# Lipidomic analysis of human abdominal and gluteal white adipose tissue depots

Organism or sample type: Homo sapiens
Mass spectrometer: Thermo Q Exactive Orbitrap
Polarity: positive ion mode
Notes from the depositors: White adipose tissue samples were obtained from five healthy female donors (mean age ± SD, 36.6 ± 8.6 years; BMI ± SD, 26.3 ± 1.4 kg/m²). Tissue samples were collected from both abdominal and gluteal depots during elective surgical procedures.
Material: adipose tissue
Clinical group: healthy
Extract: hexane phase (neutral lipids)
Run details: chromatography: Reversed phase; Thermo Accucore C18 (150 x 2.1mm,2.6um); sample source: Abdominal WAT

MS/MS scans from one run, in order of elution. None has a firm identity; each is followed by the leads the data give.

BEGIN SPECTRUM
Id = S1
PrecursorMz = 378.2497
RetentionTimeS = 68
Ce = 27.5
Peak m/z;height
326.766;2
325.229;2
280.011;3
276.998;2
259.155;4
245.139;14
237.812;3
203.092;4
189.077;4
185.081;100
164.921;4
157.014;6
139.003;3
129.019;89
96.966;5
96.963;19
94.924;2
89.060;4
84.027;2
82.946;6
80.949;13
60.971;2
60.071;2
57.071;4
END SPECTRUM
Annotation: Likely Tributyl citrate, CCCCOC(=O)CC(O)(CC(=O)OCCCC)C(=O)OCCCC (C18H32O7, [M+NH4]+).
Chance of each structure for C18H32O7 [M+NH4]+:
- Tributyl citrate, CCCCOC(=O)CC(O)(CC(=O)OCCCC)C(=O)OCCCC (0.72)
- tris(2-methylpropyl) 2-hydroxypropane-1,2,3-tricarboxylate, CC(C)COC(=O)CC(O)(CC(=O)OCC(C)C)C(=O)OCC(C)C (0.05)
- dibutyl 2-(1-butylperoxyethenyl)-2-hydroxybutanedioate, C=C(OOCCCC)C(O)(CC(=O)OCCCC)C(=O)OCCCC (0.03)
- none of these (0.20)
Peaks:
- m/z 259.155 C13H23O5+
- m/z 185.081 C9H13O4+
- m/z 157.014 C6H5O5+
- m/z 129.019 C5H5O4+
- m/z 57.071 C4H9+ (*CCCC)

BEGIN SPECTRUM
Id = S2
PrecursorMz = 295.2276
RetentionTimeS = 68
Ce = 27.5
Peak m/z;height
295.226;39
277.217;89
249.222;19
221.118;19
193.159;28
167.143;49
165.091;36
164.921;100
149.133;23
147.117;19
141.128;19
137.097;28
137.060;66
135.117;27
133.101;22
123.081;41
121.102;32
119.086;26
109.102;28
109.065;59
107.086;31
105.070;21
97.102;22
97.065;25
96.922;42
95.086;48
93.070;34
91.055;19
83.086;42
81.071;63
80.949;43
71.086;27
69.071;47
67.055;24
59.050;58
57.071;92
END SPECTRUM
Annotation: Composition C18H31O3+; not identified further.
Peaks:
- m/z 295.226 C18H31O3+ precursor
- m/z 277.217 C18H29O2+ (H2O lost)
- m/z 249.222 C17H29O+ (CH2O2 lost)
- m/z 193.159 C13H21O+
- m/z 167.143 C11H19O+
- m/z 165.091 C10H13O2+
- m/z 149.133 C11H17+
- m/z 147.117 C11H15+
- m/z 141.128 C9H17O+
- m/z 137.097 C9H13O+
- m/z 137.060 C8H9O2+
- m/z 133.101 C10H13+
- m/z 123.081 C8H11O+
- m/z 119.086 C9H11+
- m/z 109.102 C8H13+
- m/z 109.065 C7H9O+
- m/z 107.086 C8H11+
- m/z 105.070 C8H9+
- m/z 97.102 C7H13+
- m/z 97.065 C6H9O+
- m/z 95.086 C7H11+
- m/z 93.070 C7H9+
- m/z 91.055 C7H7+
- m/z 83.086 C6H11+
- m/z 81.071 C6H9+
- m/z 71.086 C5H11+
- m/z 69.071 C5H9+
- m/z 67.055 C5H7+
- m/z 59.050 C3H7O+
- m/z 57.071 C4H9+

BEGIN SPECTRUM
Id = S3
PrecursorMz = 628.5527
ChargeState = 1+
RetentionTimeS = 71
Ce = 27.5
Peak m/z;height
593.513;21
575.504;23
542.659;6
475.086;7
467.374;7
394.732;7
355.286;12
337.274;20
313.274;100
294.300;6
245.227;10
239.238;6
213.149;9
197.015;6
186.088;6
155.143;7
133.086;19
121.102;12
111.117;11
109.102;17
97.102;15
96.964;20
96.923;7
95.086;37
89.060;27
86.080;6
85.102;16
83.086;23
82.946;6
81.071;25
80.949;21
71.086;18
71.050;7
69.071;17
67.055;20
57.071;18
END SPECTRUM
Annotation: Tentative composition C37H74NO6+.
Peaks:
- m/z 355.286 C21H39O4+
- m/z 313.274 C19H37O3+
- m/z 245.227 C18H29+
- m/z 239.238 C16H31O+
- m/z 213.149 C12H21O3+
- m/z 155.143 C10H19O+
- m/z 111.117 C8H15+
- m/z 109.102 C8H13+
- m/z 97.102 C7H13+
- m/z 95.086 C7H11+
- m/z 85.102 C6H13+
- m/z 83.086 C6H11+
- m/z 81.071 C6H9+
- m/z 71.086 C5H11+
- m/z 71.050 C4H7O+
- m/z 69.071 C5H9+
- m/z 67.055 C5H7+
- m/z 57.071 C4H9+

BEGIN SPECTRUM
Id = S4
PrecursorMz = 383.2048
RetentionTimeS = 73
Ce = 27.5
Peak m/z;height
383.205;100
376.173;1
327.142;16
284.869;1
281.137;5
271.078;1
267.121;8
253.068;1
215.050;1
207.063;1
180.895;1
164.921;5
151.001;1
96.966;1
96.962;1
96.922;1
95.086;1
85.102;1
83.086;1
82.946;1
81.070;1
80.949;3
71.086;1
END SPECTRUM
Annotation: Composition C18H32NaO7+; not identified further.

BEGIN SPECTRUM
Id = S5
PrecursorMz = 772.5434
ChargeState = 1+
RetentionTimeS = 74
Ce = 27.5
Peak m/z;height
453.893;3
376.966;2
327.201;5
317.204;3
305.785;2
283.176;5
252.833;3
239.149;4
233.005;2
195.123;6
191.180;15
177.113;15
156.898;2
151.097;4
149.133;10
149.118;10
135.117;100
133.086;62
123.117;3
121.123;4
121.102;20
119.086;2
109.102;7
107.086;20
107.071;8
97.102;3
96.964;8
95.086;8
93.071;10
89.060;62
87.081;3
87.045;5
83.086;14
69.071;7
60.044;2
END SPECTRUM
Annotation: Tentative composition C38H78NO14+. The call may need more than this one scan.
Peaks:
- m/z 283.176 C12H27O7+
- m/z 239.149 C10H23O6+
- m/z 195.123 C8H19O5+
- m/z 191.180 C14H23+
- m/z 177.113 C8H17O4+
- m/z 149.133 C11H17+
- m/z 149.118 C7H17O3+
- m/z 133.086 C6H13O3+
- m/z 109.102 C8H13+
- m/z 107.086 C8H11+
- m/z 107.071 C4H11O3+
- m/z 95.086 C7H11+
- m/z 93.071 C7H9+
- m/z 89.060 C4H9O2+
- m/z 87.045 C4H7O2+
- m/z 83.086 C6H11+
- m/z 69.071 C5H9+

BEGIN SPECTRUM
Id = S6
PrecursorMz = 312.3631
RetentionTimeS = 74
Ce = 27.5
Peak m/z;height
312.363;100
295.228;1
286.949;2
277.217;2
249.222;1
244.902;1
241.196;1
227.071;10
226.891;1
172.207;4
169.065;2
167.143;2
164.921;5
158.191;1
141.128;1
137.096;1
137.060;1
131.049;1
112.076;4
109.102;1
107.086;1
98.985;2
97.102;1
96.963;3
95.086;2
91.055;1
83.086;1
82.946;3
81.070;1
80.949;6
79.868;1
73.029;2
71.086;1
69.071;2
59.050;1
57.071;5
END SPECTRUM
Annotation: Tentative composition C21H46N+. This scan alone may not settle the call. The spectrum may be mixed.

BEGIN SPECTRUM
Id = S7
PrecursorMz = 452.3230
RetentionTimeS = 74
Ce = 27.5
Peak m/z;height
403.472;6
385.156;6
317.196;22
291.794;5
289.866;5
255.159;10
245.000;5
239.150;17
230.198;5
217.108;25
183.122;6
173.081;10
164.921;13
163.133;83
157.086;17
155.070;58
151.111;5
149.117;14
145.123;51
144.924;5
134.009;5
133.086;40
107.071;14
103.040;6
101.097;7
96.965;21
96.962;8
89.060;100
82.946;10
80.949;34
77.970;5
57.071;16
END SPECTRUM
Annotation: Tentatively Bis[2-(2-butoxyethoxy)ethyl] hexandioate, CCCCOCCOCCOC(=O)CCCCC(=O)OCCOCCOCCCC (C22H42O8, [M+NH4]+).
Chance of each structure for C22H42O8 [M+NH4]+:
- Bis[2-(2-butoxyethoxy)ethyl] hexandioate, CCCCOCCOCCOC(=O)CCCCC(=O)OCCOCCOCCCC (0.70)
- none of these (0.30)
Peaks:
- m/z 239.150 C10H23O6+
- m/z 217.108 C10H17O5+
- m/z 173.081 C8H13O4+
- m/z 163.133 C8H19O3+
- m/z 157.086 C8H13O3+
- m/z 155.070 C8H11O3+
- m/z 149.117 C7H17O3+
- m/z 145.123 C8H17O2+
- m/z 133.086 C6H13O3+
- m/z 107.071 C4H11O3+
- m/z 103.040 C4H7O3+
- m/z 101.097 C6H13O+
- m/z 89.060 C4H9O2+
- m/z 57.071 C4H9+

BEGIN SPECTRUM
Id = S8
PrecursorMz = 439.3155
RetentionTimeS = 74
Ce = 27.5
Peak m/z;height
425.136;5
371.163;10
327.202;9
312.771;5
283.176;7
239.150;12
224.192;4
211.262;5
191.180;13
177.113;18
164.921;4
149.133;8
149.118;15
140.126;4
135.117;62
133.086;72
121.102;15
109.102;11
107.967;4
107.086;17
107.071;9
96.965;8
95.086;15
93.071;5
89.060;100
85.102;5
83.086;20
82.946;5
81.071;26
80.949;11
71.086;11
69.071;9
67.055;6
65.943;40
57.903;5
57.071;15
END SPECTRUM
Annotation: Tentative composition C22H44N2NaO5+. Another ion of the same compound would help confirm this.
Peaks:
- m/z 191.180 C14H23+
- m/z 149.133 C11H17+
- m/z 149.118 C7H17O3+
- m/z 109.102 C8H13+
- m/z 107.086 C8H11+
- m/z 107.071 C4H11O3+
- m/z 95.086 C7H11+
- m/z 93.071 C7H9+
- m/z 85.102 C6H13+
- m/z 83.086 C6H11+
- m/z 81.071 C6H9+
- m/z 71.086 C5H11+
- m/z 69.071 C5H9+
- m/z 67.055 C5H7+
- m/z 57.071 C4H9+

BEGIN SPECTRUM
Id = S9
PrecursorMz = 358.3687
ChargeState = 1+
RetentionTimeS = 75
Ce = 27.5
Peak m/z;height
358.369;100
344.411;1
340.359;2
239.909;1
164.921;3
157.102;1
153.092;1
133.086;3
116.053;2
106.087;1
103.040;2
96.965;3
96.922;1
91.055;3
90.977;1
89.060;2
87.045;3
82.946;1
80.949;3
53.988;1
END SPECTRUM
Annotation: Composition C22H48NO2+; not identified further. This scan alone may not settle the call. The spectrum may be mixed.

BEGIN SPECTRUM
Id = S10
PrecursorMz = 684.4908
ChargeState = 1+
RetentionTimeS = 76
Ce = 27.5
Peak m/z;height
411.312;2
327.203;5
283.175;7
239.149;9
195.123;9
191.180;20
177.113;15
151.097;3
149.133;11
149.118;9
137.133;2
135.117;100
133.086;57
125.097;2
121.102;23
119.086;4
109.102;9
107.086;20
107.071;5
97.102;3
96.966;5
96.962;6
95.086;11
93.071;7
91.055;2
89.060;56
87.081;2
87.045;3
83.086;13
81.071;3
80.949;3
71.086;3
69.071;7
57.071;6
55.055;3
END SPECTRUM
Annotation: Likely formula C34H66O12 ([M+NH4]+, ion C34H70NO12+).
Chance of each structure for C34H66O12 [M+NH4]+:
- CC(C)CC(C)(C#CC(C)(CC(C)C)OCCOCCOCCOCCOCCO)OCCOCCOCCOCCOCCO (0.35)
- none of these (0.65)
Peaks:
- m/z 327.203 C14H31O8+
- m/z 195.123 C8H19O5+
- m/z 191.180 C14H23+
- m/z 177.113 C8H17O4+
- m/z 149.133 C11H17+
- m/z 149.118 C7H17O3+
- m/z 133.086 C6H13O3+
- m/z 109.102 C8H13+
- m/z 107.086 C8H11+
- m/z 107.071 C4H11O3+
- m/z 95.086 C7H11+
- m/z 93.071 C7H9+
- m/z 89.060 C4H9O2+
- m/z 83.086 C6H11+
- m/z 69.071 C5H9+
- m/z 57.071 C4H9+

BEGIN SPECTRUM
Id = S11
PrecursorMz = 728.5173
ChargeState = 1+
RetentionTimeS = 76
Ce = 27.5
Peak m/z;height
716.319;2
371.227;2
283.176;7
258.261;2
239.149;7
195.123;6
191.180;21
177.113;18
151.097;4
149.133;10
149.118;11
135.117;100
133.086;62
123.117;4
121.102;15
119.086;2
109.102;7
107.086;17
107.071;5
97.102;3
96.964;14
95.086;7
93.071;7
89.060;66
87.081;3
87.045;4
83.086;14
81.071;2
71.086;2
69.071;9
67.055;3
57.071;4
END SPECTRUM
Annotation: Tentative composition C36H74NO13+. The call may need more than this one scan.
Chance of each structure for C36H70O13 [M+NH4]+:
- CCCCCCCCCC(=O)OCCOCCOCCOCCOCCOCCOCCOCCOCCOCCOC(=O)CCCCC (0.12)
- CCCCC(CC)C(=O)OCCOCCOCCOCCOCCOCCOCCOCCOCCOCCOC(=O)C(CC)CCCC (0.08)
- CCCCCCCC(=O)OCCOCCOCCOCCOCCOCCOCCOCCOCCOCCOC(=O)C(CC)CCCC (0.04)
- none of these (0.76)
Peaks:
- m/z 283.176 C12H27O7+
- m/z 239.149 C10H23O6+
- m/z 195.123 C8H19O5+
- m/z 191.180 C14H23+
- m/z 177.113 C8H17O4+
- m/z 149.133 C11H17+
- m/z 149.118 C7H17O3+
- m/z 133.086 C6H13O3+
- m/z 109.102 C8H13+
- m/z 107.086 C8H11+
- m/z 107.071 C4H11O3+
- m/z 95.086 C7H11+
- m/z 93.071 C7H9+
- m/z 89.060 C4H9O2+
- m/z 83.086 C6H11+
- m/z 69.071 C5H9+
- m/z 57.071 C4H9+

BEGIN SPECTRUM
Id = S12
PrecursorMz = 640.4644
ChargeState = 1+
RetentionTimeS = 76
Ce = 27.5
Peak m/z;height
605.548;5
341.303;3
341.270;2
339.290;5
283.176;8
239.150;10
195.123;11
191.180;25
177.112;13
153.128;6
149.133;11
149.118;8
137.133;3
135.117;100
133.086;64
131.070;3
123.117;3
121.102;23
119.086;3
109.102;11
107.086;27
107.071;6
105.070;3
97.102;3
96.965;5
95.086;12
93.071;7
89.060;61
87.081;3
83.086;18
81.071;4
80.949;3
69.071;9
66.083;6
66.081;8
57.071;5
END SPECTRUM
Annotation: Tentative composition C32H66NO11+. The call may need more than this one scan.
Peaks:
- m/z 339.290 C21H39O3+
- m/z 283.176 C12H27O7+
- m/z 239.150 C10H23O6+
- m/z 195.123 C8H19O5+
- m/z 191.180 C14H23+
- m/z 177.112 C8H17O4+
- m/z 153.128 C10H17O+
- m/z 149.133 C11H17+
- m/z 149.118 C7H17O3+
- m/z 133.086 C6H13O3+
- m/z 109.102 C8H13+
- m/z 107.086 C8H11+
- m/z 107.071 C4H11O3+
- m/z 95.086 C7H11+
- m/z 93.071 C7H9+
- m/z 89.060 C4H9O2+
- m/z 83.086 C6H11+
- m/z 69.071 C5H9+
- m/z 57.071 C4H9+

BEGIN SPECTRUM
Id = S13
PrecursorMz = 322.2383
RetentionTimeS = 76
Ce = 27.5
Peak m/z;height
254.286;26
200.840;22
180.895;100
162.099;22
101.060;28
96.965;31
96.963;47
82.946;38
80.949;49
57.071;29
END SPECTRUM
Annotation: Tentative composition C19H32NO3+. Much of the strong signal is not assigned to this ion.

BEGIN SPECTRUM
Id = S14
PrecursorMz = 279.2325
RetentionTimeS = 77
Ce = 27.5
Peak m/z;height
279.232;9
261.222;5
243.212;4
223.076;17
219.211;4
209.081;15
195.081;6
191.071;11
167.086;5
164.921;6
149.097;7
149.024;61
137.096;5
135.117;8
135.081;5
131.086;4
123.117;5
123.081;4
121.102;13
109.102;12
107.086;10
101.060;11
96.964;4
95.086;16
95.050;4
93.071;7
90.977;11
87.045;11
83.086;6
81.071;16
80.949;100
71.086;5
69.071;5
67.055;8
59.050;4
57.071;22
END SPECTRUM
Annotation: Composition C18H31O2+; not identified further. This scan alone may not settle the call. Much of the strong signal is not assigned to this ion. The spectrum may be mixed.

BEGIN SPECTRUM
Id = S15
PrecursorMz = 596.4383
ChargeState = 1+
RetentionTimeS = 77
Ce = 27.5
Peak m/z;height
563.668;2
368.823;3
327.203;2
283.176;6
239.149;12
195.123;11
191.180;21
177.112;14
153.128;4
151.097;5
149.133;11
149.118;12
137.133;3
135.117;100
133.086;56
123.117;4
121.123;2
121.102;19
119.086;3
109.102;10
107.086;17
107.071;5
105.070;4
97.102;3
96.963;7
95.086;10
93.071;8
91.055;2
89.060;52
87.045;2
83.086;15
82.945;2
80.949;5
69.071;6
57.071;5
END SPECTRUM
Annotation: Tentative composition C30H62NO10+.
Peaks:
- m/z 283.176 C12H27O7+
- m/z 239.149 C10H23O6+
- m/z 195.123 C8H19O5+
- m/z 191.180 C14H23+
- m/z 177.112 C8H17O4+
- m/z 153.128 C10H17O+
- m/z 151.097 C6H15O4+
- m/z 149.133 C11H17+
- m/z 149.118 C7H17O3+
- m/z 133.086 C6H13O3+
- m/z 109.102 C8H13+
- m/z 107.086 C8H11+
- m/z 107.071 C4H11O3+
- m/z 95.086 C7H11+
- m/z 93.071 C7H9+
- m/z 89.060 C4H9O2+
- m/z 83.086 C6H11+
- m/z 69.071 C5H9+
- m/z 57.071 C4H9+

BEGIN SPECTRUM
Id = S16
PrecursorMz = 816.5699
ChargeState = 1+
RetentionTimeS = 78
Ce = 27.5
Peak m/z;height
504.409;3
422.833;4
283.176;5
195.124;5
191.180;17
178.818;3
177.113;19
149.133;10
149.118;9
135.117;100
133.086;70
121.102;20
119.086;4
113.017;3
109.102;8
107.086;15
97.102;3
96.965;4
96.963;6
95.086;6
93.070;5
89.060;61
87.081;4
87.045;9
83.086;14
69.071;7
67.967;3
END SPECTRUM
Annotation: Tentative composition C40H82NO15+. The call may need more than this one scan.
Chance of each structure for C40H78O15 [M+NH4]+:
- CCCCCCCC(=O)OCCOCCOCCOCCOCCOCCOCCOCCOCCOCCOCCOCCOC(=O)CCCCCCC (0.31)
- CCCCCCCCCC(=O)OCCOCCOCCOCCOCCOCCOCCOCCOCCOCCOCCOCCOC(=O)CCCCC (0.08)
- CCCCC(CC)C(=O)OCCOCCOCCOCCOCCOCCOCCOCCOCCOCCOCCOCCOC(=O)C(CC)CCCC (0.08)
- CCCCCCCC(=O)OCCOCCOCCOCCOCCOCCOCCOCCOCCOCCOCCOCCOC(=O)C(CC)CCCC (0.06)
- none of these (0.47)
Peaks:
- m/z 283.176 C12H27O7+
- m/z 195.124 C8H19O5+
- m/z 191.180 C14H23+
- m/z 177.113 C8H17O4+
- m/z 149.133 C11H17+
- m/z 149.118 C7H17O3+
- m/z 133.086 C6H13O3+
- m/z 109.102 C8H13+
- m/z 107.086 C8H11+
- m/z 95.086 C7H11+
- m/z 93.070 C7H9+
- m/z 89.060 C4H9O2+
- m/z 87.081 C5H11O+
- m/z 87.045 C4H7O2+
- m/z 83.086 C6H11+
- m/z 69.071 C5H9+
